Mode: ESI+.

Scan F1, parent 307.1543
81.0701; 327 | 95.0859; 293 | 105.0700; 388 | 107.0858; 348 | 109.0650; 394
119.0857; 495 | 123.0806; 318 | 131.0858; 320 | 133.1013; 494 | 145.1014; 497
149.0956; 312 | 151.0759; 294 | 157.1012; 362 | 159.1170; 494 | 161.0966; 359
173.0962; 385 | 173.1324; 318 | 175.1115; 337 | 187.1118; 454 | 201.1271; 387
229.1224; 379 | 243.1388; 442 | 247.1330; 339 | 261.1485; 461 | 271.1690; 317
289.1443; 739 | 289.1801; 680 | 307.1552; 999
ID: C17H23O5+; most likely C17H22O5 as [M+H]+. No structure assigned. Eluted at 14.4 min.
Peak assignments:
  m/z 307.1552 C17H23O5+ (precursor)
  m/z 289.1443 C17H21O4+ loss of H2O
  m/z 261.1485 C16H21O3+ loss of CH2O2
  m/z 247.1330 C15H19O3+ loss of C2H4O2
  m/z 243.1388 C16H19O2+ loss of CH2O2 + H2O
  m/z 229.1224 C15H17O2+ loss of C2H6O3
  m/z 201.1271 C14H17O+ loss of C3H6O4
  m/z 187.1118 C13H15O+ loss of C4H8O4
  m/z 175.1115 C12H15O+ loss of C5H8O4
  m/z 173.1324 C13H17+ loss of C4H6O5
  m/z 173.0962 C12H13O+ loss of C5H10O4
  m/z 161.0966 C11H13O+ loss of C6H10O4
  m/z 159.1170 C12H15+ loss of C5H8O5
  m/z 157.1012 C12H13+ loss of C5H10O5
  m/z 151.0759 C9H11O2+ loss of C8H12O3
  m/z 149.0956 C10H13O+ loss of C7H10O4
  m/z 131.0858 C10H11+ loss of C7H12O5
  m/z 123.0806 C8H11O+ loss of C9H12O4
  m/z 119.0857 C9H11+ loss of C8H12O5
  m/z 109.0650 C7H9O+ loss of C10H14O4
  m/z 107.0858 C8H11+
  m/z 105.0700 C8H9+
  m/z 95.0859 C7H11+
  m/z 81.0701 C6H9+

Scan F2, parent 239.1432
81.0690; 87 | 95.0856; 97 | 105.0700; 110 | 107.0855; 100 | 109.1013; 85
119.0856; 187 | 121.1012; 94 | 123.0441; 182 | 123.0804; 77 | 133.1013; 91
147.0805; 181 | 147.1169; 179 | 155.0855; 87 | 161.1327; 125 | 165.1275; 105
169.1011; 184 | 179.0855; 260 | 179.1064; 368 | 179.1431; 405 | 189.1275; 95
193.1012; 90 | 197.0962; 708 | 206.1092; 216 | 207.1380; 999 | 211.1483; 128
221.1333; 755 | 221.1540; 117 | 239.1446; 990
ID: Ion formula C17H19O+; adduct and structure open. Eluted at 9.5 min.
Peak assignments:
  m/z 239.1446 C17H19O+ (precursor)
  m/z 221.1333 C17H17+ loss of H2O
  m/z 211.1483 C16H19+ loss of CO
  m/z 206.1092 C16H14+•
  m/z 197.0962 C14H13O+ loss of C3H6
  m/z 193.1012 C15H13+ loss of C2H6O
  m/z 189.1275 C13H17O+ loss of C4H2
  m/z 179.0855 C14H11+ loss of C3H8O
  m/z 169.1011 C13H13+ loss of C4H6O
  m/z 155.0855 C12H11+ loss of C5H8O
  m/z 147.1169 C11H15+ loss of C6H4O
  m/z 147.0805 C10H11O+ loss of C7H8
  m/z 123.0804 C8H11O+ loss of C9H8
  m/z 119.0856 C9H11+ loss of C8H8O
  m/z 109.1013 C8H13+ loss of C9H6O
  m/z 107.0855 C8H11+ loss of C9H8O
  m/z 105.0700 C8H9+ loss of C9H10O
  m/z 95.0856 C7H11+ loss of C10H8O
  m/z 81.0690 C6H9+ loss of C11H10O

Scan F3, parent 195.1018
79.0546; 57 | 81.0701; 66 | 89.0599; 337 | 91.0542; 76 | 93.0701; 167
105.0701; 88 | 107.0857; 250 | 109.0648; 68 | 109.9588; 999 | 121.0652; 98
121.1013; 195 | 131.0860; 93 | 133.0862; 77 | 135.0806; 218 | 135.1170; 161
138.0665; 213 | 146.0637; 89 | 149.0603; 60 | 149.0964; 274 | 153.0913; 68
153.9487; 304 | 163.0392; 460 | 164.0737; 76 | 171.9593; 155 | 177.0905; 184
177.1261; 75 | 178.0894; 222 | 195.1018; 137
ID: C11H15O3+; most likely C11H14O3 as [M+H]+. No structure assigned. Eluted at 0.6 min.

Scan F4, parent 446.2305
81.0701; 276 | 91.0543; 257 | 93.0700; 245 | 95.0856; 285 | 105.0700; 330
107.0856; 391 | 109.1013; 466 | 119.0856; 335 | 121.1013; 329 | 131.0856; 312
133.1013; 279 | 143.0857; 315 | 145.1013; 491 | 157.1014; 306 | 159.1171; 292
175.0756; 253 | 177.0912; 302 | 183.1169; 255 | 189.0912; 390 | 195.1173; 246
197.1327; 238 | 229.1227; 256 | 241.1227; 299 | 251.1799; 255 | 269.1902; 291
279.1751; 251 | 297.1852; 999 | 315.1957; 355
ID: Ranked ion formulas (unconfirmed): C21H37NO7P+ (100% of fragment height). Top candidate: [M+H]+ of C21H36NO7P. Under C21H37NO7P+: fragments: 315.1957 C20H27O3+, 297.1852 C20H25O2+, 279.1751 C20H23O+, 269.1902 C19H25O+, 251.1799 C19H23+, 241.1227 C16H17O2+, 229.1227 C15H17O2+, 197.1327 C15H17+, 195.1173 C15H15+, 189.0912 C12H13O2+, 183.1169 C14H15+, 177.0912 C11H13O2+, 175.0756 C11H11O2+, 159.1171 C12H15+, 157.1014 C12H13+, 143.0857 C11H11+, 131.0856 C10H11+, 119.0856 C9H11+, 109.1013 C8H13+, 107.0856 C8H11+, 105.0700 C8H9+, 95.0856 C7H11+, 93.0700 C7H9+, 91.0543 C7H7+, 81.0701 C6H9+. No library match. Eluted at 9.1 min.

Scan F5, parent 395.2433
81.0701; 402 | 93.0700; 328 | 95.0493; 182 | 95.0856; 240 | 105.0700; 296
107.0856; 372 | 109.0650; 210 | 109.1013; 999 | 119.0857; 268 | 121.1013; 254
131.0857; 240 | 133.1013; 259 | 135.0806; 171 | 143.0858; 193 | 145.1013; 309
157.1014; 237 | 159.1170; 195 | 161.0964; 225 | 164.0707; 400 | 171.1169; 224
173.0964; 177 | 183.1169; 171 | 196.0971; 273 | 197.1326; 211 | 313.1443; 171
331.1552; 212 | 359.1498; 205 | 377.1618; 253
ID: Tentative composition C22H35O6+. Eluted at 5.5 min.
Peak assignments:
  m/z 197.1326 C15H17+ loss of C7H18O6
  m/z 183.1169 C14H15+
  m/z 173.0964 C12H13O+
  m/z 171.1169 C13H15+
  m/z 161.0964 C11H13O+
  m/z 159.1170 C12H15+
  m/z 157.1014 C12H13+
  m/z 143.0858 C11H11+
  m/z 135.0806 C9H11O+
  m/z 131.0857 C10H11+
  m/z 119.0857 C9H11+
  m/z 109.1013 C8H13+
  m/z 109.0650 C7H9O+
  m/z 107.0856 C8H11+
  m/z 105.0700 C8H9+
  m/z 95.0856 C7H11+
  m/z 95.0493 C6H7O+
  m/z 93.0700 C7H9+
  m/z 81.0701 C6H9+

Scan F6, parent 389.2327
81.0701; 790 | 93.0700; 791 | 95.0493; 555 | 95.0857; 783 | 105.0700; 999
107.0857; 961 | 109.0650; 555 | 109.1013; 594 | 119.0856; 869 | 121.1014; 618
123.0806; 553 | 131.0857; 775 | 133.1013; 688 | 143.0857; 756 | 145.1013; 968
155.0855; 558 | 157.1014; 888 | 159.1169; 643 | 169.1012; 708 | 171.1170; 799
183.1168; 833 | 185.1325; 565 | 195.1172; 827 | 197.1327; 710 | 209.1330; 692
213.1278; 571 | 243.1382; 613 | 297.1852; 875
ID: Tentative composition C23H33O5+. Eluted at 9.0 min.
Peak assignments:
  m/z 297.1852 C20H25O2+ loss of C3H8O3
  m/z 243.1382 C16H19O2+ loss of C7H14O3
  m/z 213.1278 C15H17O+ loss of C8H16O4
  m/z 209.1330 C16H17+ loss of C7H16O5
  m/z 197.1327 C15H17+ loss of C8H16O5
  m/z 195.1172 C15H15+ loss of C8H18O5
  m/z 185.1325 C14H17+
  m/z 183.1168 C14H15+
  m/z 171.1170 C13H15+
  m/z 169.1012 C13H13+
  m/z 159.1169 C12H15+
  m/z 157.1014 C12H13+
  m/z 155.0855 C12H11+
  m/z 143.0857 C11H11+
  m/z 131.0857 C10H11+
  m/z 123.0806 C8H11O+
  m/z 119.0856 C9H11+
  m/z 109.1013 C8H13+
  m/z 109.0650 C7H9O+
  m/z 107.0857 C8H11+
  m/z 105.0700 C8H9+
  m/z 95.0857 C7H11+
  m/z 95.0493 C6H7O+
  m/z 93.0700 C7H9+
  m/z 81.0701 C6H9+

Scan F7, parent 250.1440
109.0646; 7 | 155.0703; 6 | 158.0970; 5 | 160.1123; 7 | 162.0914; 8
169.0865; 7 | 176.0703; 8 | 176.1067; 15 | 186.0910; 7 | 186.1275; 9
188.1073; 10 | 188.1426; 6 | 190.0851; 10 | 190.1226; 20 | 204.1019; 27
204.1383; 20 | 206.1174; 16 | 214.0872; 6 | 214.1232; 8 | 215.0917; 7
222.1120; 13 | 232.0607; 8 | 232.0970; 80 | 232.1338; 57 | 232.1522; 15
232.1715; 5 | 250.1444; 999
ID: Ion formula C14H20NO3+; adduct and structure open. Eluted at 2.3 min.
Peak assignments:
  m/z 250.1444 C14H20NO3+ (precursor)
  m/z 232.1338 C14H18NO2+ loss of H2O
  m/z 222.1120 C12H16NO3+ loss of C2H4
  m/z 214.1232 C14H16NO+ loss of 2 H2O
  m/z 206.1174 C12H16NO2+ loss of C2H4O
  m/z 204.1383 C13H18NO+ loss of CH2O2
  m/z 204.1019 C12H14NO2+ loss of C2H6O
  m/z 190.1226 C12H16NO+ loss of C2H4O2
  m/z 188.1073 C12H14NO+ loss of C2H6O2
  m/z 186.1275 C13H16N+ loss of CH2O2 + H2O
  m/z 186.0910 C12H12NO+ loss of C2H8O2
  m/z 176.1067 C11H14NO+ loss of C3H6O2
  m/z 176.0703 C10H10NO2+ loss of C4H10O
  m/z 169.0865 C9H13O3+ loss of C5H7N
  m/z 162.0914 C10H12NO+ loss of C4H8O2
  m/z 160.1123 C11H14N+ loss of C3H6O3
  m/z 158.0970 C11H12N+ loss of C3H8O3
  m/z 155.0703 C8H11O3+ loss of C6H9N
  m/z 109.0646 C7H9O+ loss of C7H11NO2

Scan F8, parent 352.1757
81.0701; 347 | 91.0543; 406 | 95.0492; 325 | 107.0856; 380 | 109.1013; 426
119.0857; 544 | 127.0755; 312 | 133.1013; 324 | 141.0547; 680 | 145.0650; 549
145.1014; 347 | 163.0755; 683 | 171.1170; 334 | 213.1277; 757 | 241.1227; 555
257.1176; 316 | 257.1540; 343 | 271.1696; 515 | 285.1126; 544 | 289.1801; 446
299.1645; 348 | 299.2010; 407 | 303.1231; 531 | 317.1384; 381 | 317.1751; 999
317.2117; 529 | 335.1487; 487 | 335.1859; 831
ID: C18H26NO6+; most likely C18H22O6 as [M+NH4]+. No structure assigned. Eluted at 8.4 min.
Peak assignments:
  m/z 335.1487 C18H23O6+ loss of NH3
  m/z 317.1384 C18H21O5+ loss of H2O + NH3
  m/z 303.1231 C17H19O5+ loss of CH7NO
  m/z 285.1126 C17H17O4+ loss of CH9NO2
  m/z 257.1540 C17H21O2+ loss of CH5NO4
  m/z 257.1176 C16H17O3+ loss of C2H9NO3
  m/z 241.1227 C16H17O2+ loss of C2H9NO4
  m/z 213.1277 C15H17O+ loss of C3H9NO5
  m/z 171.1170 C13H15+ loss of C5H11NO6
  m/z 163.0755 C10H11O2+ loss of C8H15NO4
  m/z 145.0650 C10H9O+
  m/z 141.0547 C7H9O3+
  m/z 127.0755 C7H11O2+
  m/z 119.0857 C9H11+
  m/z 109.1013 C8H13+
  m/z 107.0856 C8H11+
  m/z 95.0492 C6H7O+
  m/z 91.0543 C7H7+
  m/z 81.0701 C6H9+

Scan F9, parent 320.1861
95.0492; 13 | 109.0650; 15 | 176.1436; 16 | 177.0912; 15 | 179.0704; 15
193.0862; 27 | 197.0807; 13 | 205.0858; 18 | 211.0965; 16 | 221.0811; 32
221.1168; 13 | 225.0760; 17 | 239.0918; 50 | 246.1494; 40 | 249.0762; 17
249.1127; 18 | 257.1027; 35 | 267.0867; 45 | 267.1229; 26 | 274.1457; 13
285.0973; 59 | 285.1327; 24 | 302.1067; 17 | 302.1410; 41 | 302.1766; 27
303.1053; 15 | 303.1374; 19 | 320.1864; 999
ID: Mass differences fit H2O to 302.1766. Low-mass fragments fit 109.0650 C7H9O+, 95.0492 C6H7O+. No formula scored well. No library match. Eluted at 3.2 min.

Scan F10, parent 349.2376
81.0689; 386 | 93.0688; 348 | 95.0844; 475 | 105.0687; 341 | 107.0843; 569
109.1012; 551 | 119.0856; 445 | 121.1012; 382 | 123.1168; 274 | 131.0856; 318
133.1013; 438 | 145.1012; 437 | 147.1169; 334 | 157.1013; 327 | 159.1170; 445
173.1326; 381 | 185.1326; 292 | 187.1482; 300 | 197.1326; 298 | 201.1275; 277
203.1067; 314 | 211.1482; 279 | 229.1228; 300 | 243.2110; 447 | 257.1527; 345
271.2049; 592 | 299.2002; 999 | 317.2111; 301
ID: C21H33O4+; most likely C21H32O4 as [M+H]+. No structure assigned. Eluted at 9.6 min.
Peak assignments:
  m/z 317.2111 C20H29O3+ loss of CH4O
  m/z 299.2002 C20H27O2+ loss of CH6O2
  m/z 243.2110 C18H27+ loss of C3H6O4
  m/z 203.1067 C13H15O2+ loss of C8H18O2
  m/z 201.1275 C14H17O+ loss of C7H16O3
  m/z 187.1482 C14H19+ loss of C7H14O4
  m/z 185.1326 C14H17+ loss of C7H16O4
  m/z 173.1326 C13H17+ loss of C8H16O4
  m/z 159.1170 C12H15+ loss of C9H18O4
  m/z 157.1013 C12H13+ loss of C9H20O4
  m/z 147.1169 C11H15+
  m/z 131.0856 C10H11+
  m/z 123.1168 C9H15+
  m/z 119.0856 C9H11+
  m/z 109.1012 C8H13+

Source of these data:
Source given for the study: environmental samples
Mass spectrometer: Q Exactive
Study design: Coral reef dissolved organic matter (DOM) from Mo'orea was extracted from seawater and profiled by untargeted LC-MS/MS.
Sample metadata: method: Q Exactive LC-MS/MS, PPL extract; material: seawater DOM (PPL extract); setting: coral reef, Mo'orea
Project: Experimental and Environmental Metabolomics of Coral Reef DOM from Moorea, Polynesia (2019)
